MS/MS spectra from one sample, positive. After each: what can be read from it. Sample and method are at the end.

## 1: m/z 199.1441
199.144 : 100 (precursor)
197.128 : 10
165.139 : 4
164.127 : 2
163.123 : 16 (C10H15N2+)
157.097 : 6 (C7H13N2O2+)
148.099 : 4 (C9H12N2+•)
140.094 : 8
139.086 : 6 (C7H11N2O+)
137.107 : 4 (C8H13N2+)
131.081 : 4 (C5H11N2O2+)
127.086 : 5 (C6H11N2O+)
125.071 : 2 (C6H9N2O+)
123.091 : 16 (C7H11N2+)
109.076 : 3 (C6H9N2+)
107.060 : 2 (C6H7N2+)
96.080 : 4 (C6H10N+)
95.060 : 8 (C5H7N2+)
94.065 : 3 (C6H8N+)
82.065 : 2 (C5H8N+)
80.049 : 2 (C5H6N+)
69.069 : 3 (C5H9+)
Interpretation: Ion formula probably C10H19N2O2+. Estimated probability 0.76. Retention 2.9 min.

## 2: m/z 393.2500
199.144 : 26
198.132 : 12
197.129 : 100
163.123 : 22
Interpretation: Ion formula probably C20H33N4O4+. Retention 3.3 min.

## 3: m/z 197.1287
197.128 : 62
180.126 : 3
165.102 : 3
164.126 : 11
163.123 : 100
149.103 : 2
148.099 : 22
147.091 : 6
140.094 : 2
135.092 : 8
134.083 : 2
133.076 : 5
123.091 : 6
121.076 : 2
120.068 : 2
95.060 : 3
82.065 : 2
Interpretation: The ion is C10H17N2O2+. Retention 3.2 min.

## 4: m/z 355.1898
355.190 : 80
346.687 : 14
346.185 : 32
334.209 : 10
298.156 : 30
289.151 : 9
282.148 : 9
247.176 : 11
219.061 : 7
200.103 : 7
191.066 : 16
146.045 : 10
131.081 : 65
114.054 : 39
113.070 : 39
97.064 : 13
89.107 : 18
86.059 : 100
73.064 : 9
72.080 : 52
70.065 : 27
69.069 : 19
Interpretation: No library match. Ranked ion formulas (unconfirmed): C14H31N2O6S+ (score 0.15, explains 81%). By mass alone: 131.081 C5H11N2O2+, 114.054 C5H8NO2+, 113.070 C5H9N2O+, 89.107 C4H13N2+, 86.059 C4H8NO+, 72.080 C4H10N+, 70.065 C4H8N+, 69.069 C5H9+. Retention 1.0 min.

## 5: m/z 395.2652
200.150 : 8
199.144 : 100 (C10H19N2O2+)
198.133 : 8
197.129 : 48 (C10H17N2O2+)
163.124 : 12
157.098 : 5
Interpretation: Ion formula probably C20H35N4O4+. Estimated probability 0.82. Retention 3.2 min.

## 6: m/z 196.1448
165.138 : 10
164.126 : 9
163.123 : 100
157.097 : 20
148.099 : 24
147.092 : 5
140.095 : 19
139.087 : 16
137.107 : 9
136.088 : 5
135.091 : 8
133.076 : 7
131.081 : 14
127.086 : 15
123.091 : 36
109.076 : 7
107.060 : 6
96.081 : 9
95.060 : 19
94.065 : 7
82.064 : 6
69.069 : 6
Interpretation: Likely formula C10H17N3O ([M+H]+, ion C10H18N3O+). Retention 3.1 min.

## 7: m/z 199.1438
199.144 : 100 (precursor)
197.128 : 14
169.133 : 2 (C9H17N2O+)
165.138 : 4
163.123 : 8 (C10H15N2+)
157.097 : 7 (C7H13N2O2+)
140.094 : 8
139.086 : 6 (C7H11N2O+)
137.107 : 4 (C8H13N2+)
131.081 : 4 (C5H11N2O2+)
127.086 : 4 (C6H11N2O+)
125.070 : 2 (C6H9N2O+)
123.091 : 17 (C7H11N2+)
109.076 : 3 (C6H9N2+)
107.060 : 2 (C6H7N2+)
96.081 : 4 (C6H10N+)
95.060 : 9 (C5H7N2+)
94.065 : 2 (C6H8N+)
82.064 : 3 (C5H8N+)
80.049 : 3 (C5H6N+)
70.064 : 4 (C4H8N+)
69.069 : 3 (C5H9+)
Interpretation: Ion formula probably C10H19N2O2+. Estimated probability 0.76. Retention 1.6 min.

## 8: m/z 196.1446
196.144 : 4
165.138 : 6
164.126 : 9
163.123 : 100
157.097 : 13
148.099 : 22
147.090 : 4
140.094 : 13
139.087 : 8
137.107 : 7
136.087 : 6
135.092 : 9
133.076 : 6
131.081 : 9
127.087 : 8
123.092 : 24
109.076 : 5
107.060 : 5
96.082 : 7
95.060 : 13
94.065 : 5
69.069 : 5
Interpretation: Likely formula C10H17N3O ([M+H]+, ion C10H18N3O+). Retention 2.8 min.

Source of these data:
Organism or sample type: Burkholderia cenocepacia
Instrument: impact II
Preparation in this study: Cultures extracted with ethyl acetate or C18 SPE; extracts analysed by UPLC-HRMS/MS on a Bruker impact II in positive mode.
Run details: genotype: wild type; extract: ethyl acetate; medium: M9 minimal medium; strain: K56-2; method: positive mode, impact II
Title: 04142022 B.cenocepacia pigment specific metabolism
